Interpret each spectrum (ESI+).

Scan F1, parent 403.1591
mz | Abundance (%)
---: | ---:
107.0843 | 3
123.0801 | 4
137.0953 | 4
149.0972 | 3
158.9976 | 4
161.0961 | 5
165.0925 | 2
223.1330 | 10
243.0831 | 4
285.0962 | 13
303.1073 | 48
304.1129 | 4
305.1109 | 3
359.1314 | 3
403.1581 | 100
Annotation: Tentative composition C16H28NaO10+. It comes off at 212 s.
Annotated peaks: 123.0801 C8H11O+; 137.0953 C7H14NaO+; 149.0972 C10H13O+; 161.0961 C11H13O+; 165.0925 C10H13O2+; 285.0962 C11H18NaO7+; 359.1314 C14H24NaO9+ (C2H4O lost); 403.1581 C16H28NaO10+ (precursor)

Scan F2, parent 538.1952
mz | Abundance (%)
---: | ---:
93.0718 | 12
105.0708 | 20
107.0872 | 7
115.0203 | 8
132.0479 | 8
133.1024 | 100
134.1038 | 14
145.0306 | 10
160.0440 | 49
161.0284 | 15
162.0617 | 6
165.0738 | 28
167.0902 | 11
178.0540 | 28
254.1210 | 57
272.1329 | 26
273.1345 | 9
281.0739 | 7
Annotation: Fragments with one fitting formula: 133.1024 C10H13+, 107.0872 C8H11+, 105.0708 C8H9+. It comes off at 209 s.

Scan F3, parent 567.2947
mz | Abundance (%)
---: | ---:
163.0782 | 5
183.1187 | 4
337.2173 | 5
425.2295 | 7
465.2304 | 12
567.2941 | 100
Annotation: Tentative composition C31H44NaO8+. It comes off at 377 s.
Annotated peaks: 183.1187 C14H15+; 425.2295 C24H34NaO5+; 567.2941 C31H44NaO8+ (precursor)

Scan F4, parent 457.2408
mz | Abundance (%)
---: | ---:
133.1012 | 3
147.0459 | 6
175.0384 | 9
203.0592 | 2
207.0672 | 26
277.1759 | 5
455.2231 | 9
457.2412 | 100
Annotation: Tentative composition C21H38NaO9+. This scan alone may not settle the call. It comes off at 235 s.
Annotated peaks: 133.1012 C10H13+; 147.0459 C9H7O2+; 207.0672 C11H11O4+; 457.2412 C21H38NaO9+ (precursor)

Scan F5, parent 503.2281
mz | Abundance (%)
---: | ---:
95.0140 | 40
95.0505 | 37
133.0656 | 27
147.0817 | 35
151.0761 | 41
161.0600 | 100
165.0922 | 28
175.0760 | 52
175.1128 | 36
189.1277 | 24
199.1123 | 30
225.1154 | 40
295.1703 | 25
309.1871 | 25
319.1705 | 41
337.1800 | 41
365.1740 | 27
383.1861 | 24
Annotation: Ion C27H35O9+, likely [M+H]+ of C27H34O9; structure open. It comes off at 240 s.
Annotated peaks: 95.0140 C5H3O2+; 95.0505 C6H7O+; 133.0656 C9H9O+; 147.0817 C10H11O+; 151.0761 C9H11O2+; 161.0600 C10H9O2+; 165.0922 C10H13O2+; 175.0760 C11H11O2+; 175.1128 C12H15O+; 189.1277 C13H17O+; 199.1123 C14H15O+; 295.1703 C20H23O2+; 309.1871 C21H25O2+; 319.1705 C22H23O2+; 337.1800 C22H25O3+; 383.1861 C23H27O5+

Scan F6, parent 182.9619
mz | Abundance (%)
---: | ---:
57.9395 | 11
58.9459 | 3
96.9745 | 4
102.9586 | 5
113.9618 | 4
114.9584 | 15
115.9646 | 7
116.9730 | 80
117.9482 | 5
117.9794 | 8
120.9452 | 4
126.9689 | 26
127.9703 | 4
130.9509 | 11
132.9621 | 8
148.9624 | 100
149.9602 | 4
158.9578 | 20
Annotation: Likely inorganic or metal-containing ion. It comes off at 792 s.

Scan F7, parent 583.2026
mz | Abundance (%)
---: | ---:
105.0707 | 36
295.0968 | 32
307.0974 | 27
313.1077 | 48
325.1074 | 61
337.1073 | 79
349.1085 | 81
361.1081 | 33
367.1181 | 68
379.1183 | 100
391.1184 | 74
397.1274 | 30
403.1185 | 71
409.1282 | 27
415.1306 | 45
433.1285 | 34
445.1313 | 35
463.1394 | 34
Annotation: Likely O=C(CCc1ccccc1)c1c(O)c(C2OC(CO)C(O)C(O)C2O)c(O)c(C2OC(CO)C(O)C(O)C2O)c1O (C27H34O14, [M+H]+). Some main peaks are unassigned, so the spectrum may be mixed. It comes off at 260 s.

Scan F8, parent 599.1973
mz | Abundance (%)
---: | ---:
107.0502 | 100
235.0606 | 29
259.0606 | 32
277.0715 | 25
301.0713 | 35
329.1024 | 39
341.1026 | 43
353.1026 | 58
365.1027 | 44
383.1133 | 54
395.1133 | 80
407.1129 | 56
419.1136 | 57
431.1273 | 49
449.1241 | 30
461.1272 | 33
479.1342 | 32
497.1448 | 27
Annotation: Likely Phloretin + C-Hex, C-Hex, O=C(CCc1ccc(O)cc1)c1c(O)c(C2OC(CO)C(O)C(O)C2O)c(O)c(C2OC(CO)C(O)C(O)C2O)c1O (C27H34O15, [M+H]+). Class: Linear 1,3-diarylpropanoids. It comes off at 225 s.
Structure candidates for C27H34O15 [M+H]+, most likely first: Phloretin + C-Hex, C-Hex, O=C(CCc1ccc(O)cc1)c1c(O)c(C2OC(CO)C(O)C(O)C2O)c(O)c(C2OC(CO)C(O)C(O)C2O)c1O: 0.76; O=C(CCc1cc(C2OC(CO)C(O)C(O)C2O)c(O)c(C2OC(CO)C(O)C(O)C2O)c1)c1c(O)cc(O)cc1O: 0.04; other: 0.20
Annotated peaks: 107.0502 C7H7O+ hydroxybenzyl; 235.0606 C12H11O5+; 259.0606 C14H11O5+; 277.0715 C14H13O6+; 301.0713 C16H13O6+; 329.1024 C18H17O6+; 341.1026 C19H17O6+; 419.1136 C24H19O7+; 449.1241 C25H21O8+; 479.1342 C26H23O9+; 497.1448 C26H25O10+

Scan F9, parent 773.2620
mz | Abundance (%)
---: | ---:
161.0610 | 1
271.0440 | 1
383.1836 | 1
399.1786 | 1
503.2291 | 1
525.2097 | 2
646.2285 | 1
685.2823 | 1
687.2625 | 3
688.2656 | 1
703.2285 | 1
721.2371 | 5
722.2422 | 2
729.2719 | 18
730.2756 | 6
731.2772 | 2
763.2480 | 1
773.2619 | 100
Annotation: Losses from the precursor: CO2 to 729.2719, C3H2O3 to 687.2625. It comes off at 321 s.

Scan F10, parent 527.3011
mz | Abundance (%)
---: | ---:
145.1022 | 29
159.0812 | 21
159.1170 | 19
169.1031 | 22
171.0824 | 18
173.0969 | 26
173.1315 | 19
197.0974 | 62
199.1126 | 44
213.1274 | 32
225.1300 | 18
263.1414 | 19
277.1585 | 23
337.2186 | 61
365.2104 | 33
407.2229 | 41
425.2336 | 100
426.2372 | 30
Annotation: Tentative composition C31H43O7+. It comes off at 413 s.
Annotated peaks: 145.1022 C11H13+; 159.0812 C11H11O+; 159.1170 C12H15+; 169.1031 C13H13+; 171.0824 C12H11O+; 173.0969 C12H13O+; 197.0974 C14H13O+; 199.1126 C14H15O+; 213.1274 C15H17O+; 225.1300 C16H17O+; 277.1585 C20H21O+; 337.2186 C23H29O2+; 407.2229 C26H31O4+; 425.2336 C26H33O5+

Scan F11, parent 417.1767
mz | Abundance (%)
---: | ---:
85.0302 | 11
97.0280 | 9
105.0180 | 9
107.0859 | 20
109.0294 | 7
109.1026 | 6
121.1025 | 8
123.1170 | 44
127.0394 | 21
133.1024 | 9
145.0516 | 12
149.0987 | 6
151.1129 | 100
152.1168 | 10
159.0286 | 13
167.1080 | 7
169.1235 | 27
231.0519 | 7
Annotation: Ion C19H29O10+, likely [M+H]+ of C19H28O10; structure open. It comes off at 230 s.
Annotated peaks: 97.0280 C5H5O2+; 105.0180 C3H5O4+; 107.0859 C8H11+; 109.0294 C6H5O2+; 109.1026 C8H13+; 121.1025 C9H13+; 123.1170 C9H15+; 127.0394 C6H7O3+; 133.1024 C10H13+; 145.0516 C6H9O4+; 151.1129 C10H15O+; 167.1080 C10H15O2+; 169.1235 C10H17O2+; 231.0519 C9H11O7+

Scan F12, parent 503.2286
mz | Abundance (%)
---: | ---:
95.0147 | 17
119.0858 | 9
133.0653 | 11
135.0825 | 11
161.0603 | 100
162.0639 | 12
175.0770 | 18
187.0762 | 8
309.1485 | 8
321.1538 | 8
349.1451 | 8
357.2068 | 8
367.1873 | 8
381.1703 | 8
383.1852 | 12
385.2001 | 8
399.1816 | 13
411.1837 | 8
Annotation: Tentative composition C27H35O9+. It comes off at 362 s.
Structure candidates for C27H34O9 [M+H]+, most likely first: Isocyclocalamin, COC(=O)CC1OC(C)(C)C2C(O)C(=O)C3(C)C(CCC4(C)C(c5ccoc5)OC(=O)C5OC543)C12C: 0.10; Cyclocalamin, COC(=O)CC1OC(C)(C)C2C(=O)C(O)C3(C)C(CCC4(C)C(c5ccoc5)OC(=O)C5OC543)C12C: 0.07; other: 0.83
Annotated peaks: 119.0858 C9H11+; 133.0653 C9H9O+; 161.0603 C10H9O2+; 175.0770 C11H11O2+; 187.0762 C12H11O2+; 309.1485 C20H21O3+; 357.2068 C22H29O4+; 381.1703 C23H25O5+; 383.1852 C23H27O5+; 399.1816 C23H27O6+; 411.1837 C24H27O6+ (C3H8O3 lost)

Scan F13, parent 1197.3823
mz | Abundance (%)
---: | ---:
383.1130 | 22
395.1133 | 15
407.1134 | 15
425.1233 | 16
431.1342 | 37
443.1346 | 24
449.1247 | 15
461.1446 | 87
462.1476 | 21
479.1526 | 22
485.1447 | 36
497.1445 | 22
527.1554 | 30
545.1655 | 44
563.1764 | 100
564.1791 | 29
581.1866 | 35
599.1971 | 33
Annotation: Composition C54H69O30+; not identified further. Class: Linear 1,3-diarylpropanoids. It comes off at 226 s.
Annotated peaks: 383.1130 C21H19O7+; 395.1133 C22H19O7+; 407.1134 C23H19O7+; 425.1233 C23H21O8+; 431.1342 C22H23O9+; 443.1346 C23H23O9+; 449.1247 C25H21O8+; 479.1526 C30H23O6+

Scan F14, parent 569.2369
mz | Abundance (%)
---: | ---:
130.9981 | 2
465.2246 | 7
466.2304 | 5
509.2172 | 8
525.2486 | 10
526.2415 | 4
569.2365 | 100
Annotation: Tentative composition C29H38NaO10+. It comes off at 364 s.
Annotated peaks: 130.9981 C4H3O5+; 465.2246 C26H34NaO6+; 509.2172 C27H34NaO8+ (C2H4O2 lost); 525.2486 C28H38NaO8+ (CO2 lost); 569.2365 C29H38NaO10+ (precursor)

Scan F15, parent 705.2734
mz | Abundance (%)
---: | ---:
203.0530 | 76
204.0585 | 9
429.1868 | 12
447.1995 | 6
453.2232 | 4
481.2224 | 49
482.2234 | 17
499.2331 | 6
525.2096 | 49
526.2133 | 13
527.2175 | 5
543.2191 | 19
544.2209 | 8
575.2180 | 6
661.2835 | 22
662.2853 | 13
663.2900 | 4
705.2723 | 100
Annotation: Losses from the precursor: CO2 to 661.2835, C6H10O5 to 543.2191, C6H12O6 to 525.2096. It comes off at 268 s.

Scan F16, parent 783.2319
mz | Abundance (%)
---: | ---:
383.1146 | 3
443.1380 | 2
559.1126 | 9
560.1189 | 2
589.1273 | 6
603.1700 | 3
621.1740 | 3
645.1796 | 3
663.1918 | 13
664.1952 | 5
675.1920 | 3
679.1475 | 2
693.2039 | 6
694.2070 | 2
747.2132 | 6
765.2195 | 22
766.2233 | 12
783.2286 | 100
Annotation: Losses from the precursor: 2 H2O to 747.2132, C6H12O6 to 603.1700. It comes off at 206 s.

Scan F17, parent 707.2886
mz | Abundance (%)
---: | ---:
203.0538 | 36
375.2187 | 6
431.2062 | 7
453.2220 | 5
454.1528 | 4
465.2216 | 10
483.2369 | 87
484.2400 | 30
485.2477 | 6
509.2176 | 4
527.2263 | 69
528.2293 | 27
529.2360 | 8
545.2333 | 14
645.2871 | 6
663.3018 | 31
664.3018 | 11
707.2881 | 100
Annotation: Tentative composition C33H48NaO15+. It comes off at 248 s.
Annotated peaks: 203.0538 C6H12NaO6+; 465.2216 C17H37O14+; 483.2369 C26H36NaO7+; 509.2176 C27H34NaO8+; 527.2263 C27H36NaO9+; 663.3018 C32H48NaO13+ (CO2 lost); 707.2881 C33H48NaO15+ (precursor)

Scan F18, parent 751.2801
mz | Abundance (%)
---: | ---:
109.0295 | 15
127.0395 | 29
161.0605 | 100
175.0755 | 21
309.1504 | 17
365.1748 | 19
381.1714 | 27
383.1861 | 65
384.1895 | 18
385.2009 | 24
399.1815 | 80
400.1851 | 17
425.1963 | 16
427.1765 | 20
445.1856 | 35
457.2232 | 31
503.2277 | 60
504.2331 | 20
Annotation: Tentative composition C36H47O17+. It comes off at 322 s.
Annotated peaks: 109.0295 C6H5O2+; 127.0395 C6H7O3+; 161.0605 C10H9O2+; 175.0755 C11H11O2+; 309.1504 C20H21O3+; 365.1748 C23H25O4+; 381.1714 C23H25O5+; 383.1861 C23H27O5+; 385.2009 C23H29O5+; 399.1815 C23H27O6+; 425.1963 C25H29O6+; 427.1765 C24H27O7+; 445.1856 C24H29O8+; 457.2232 C26H33O7+; 503.2277 C27H35O9+

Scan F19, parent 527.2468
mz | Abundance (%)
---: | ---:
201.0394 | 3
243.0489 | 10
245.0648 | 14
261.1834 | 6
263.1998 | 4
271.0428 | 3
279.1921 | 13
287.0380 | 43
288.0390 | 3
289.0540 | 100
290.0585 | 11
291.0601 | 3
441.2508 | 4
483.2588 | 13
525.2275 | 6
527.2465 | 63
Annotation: Ion C24H40NaO11+, likely [M+Na]+ of C24H40O11; structure open. It comes off at 263 s.
Annotated peaks: 243.0489 C8H12NaO7+; 245.0648 C8H14NaO7+; 261.1834 C15H26NaO2+; 287.0380 C9H12NaO9+; 289.0540 C9H14NaO9+; 483.2588 C23H40NaO9+ (CO2 lost); 527.2465 C24H40NaO11+ (precursor)

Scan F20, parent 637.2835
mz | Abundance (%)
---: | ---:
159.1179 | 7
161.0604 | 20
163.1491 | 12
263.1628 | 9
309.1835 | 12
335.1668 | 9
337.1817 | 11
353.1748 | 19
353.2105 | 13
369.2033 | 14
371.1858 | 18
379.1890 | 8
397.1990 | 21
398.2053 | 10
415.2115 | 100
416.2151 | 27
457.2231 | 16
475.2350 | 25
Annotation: Losses from the precursor: C6H10O5 to 475.2350, C6H12O6 to 457.2231. Fragments with one fitting formula: 163.1491 C12H19+, 159.1179 C12H15+. It comes off at 301 s.

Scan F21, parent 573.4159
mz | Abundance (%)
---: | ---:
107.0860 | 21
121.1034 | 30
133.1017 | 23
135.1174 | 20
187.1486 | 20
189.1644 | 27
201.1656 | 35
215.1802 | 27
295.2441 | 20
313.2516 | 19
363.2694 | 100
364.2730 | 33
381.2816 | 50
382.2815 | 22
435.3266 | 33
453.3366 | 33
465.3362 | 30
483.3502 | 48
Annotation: Tentative composition C35H57O6+. It comes off at 483 s.
Annotated peaks: 107.0860 C8H11+; 133.1017 C10H13+; 135.1174 C10H15+; 187.1486 C14H19+; 189.1644 C14H21+; 201.1656 C15H21+; 215.1802 C16H23+; 295.2441 C22H31+; 381.2816 C26H37O2+; 453.3366 C30H45O3+; 483.3502 C31H47O4+ (C4H10O2 lost)

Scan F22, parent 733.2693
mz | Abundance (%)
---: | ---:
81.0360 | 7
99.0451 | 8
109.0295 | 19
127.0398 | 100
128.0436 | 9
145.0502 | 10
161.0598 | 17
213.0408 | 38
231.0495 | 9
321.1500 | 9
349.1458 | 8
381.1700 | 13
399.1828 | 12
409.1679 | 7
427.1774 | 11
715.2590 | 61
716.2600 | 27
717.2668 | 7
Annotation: Tentative composition C36H45O16+. It comes off at 321 s.
Annotated peaks: 99.0451 C5H7O2+; 109.0295 C6H5O2+; 127.0398 C6H7O3+; 145.0502 C6H9O4+; 161.0598 C10H9O2+; 213.0408 C9H9O6+; 321.1500 C21H21O3+; 349.1458 C22H21O4+; 381.1700 C23H25O5+; 399.1828 C23H27O6+; 409.1679 C24H25O6+; 427.1774 C24H27O7+; 715.2590 C36H43O15+ (H2O lost)

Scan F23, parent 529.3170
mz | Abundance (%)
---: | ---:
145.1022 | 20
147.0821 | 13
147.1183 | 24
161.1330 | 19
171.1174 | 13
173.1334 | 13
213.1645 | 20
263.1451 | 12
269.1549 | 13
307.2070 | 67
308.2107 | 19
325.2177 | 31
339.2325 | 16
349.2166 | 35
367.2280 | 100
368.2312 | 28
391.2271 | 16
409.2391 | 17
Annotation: Tentative composition C31H45O7+. It comes off at 388 s.
Annotated peaks: 145.1022 C11H13+; 147.0821 C10H11O+; 147.1183 C11H15+; 161.1330 C12H17+; 171.1174 C13H15+; 173.1334 C13H17+; 213.1645 C16H21+; 263.1451 C19H19O+; 269.1549 C18H21O2+; 307.2070 C22H27O+; 325.2177 C22H29O2+; 339.2325 C23H31O2+; 349.2166 C24H29O2+; 367.2280 C24H31O3+; 409.2391 C26H33O4+

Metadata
Source given for the study: food metagenome
Acquired on: maXis
Method: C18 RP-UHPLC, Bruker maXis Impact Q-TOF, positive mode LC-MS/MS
Extract: ethanol
Material: food and beverage
Dataset: Global Foodomics dataset 3500
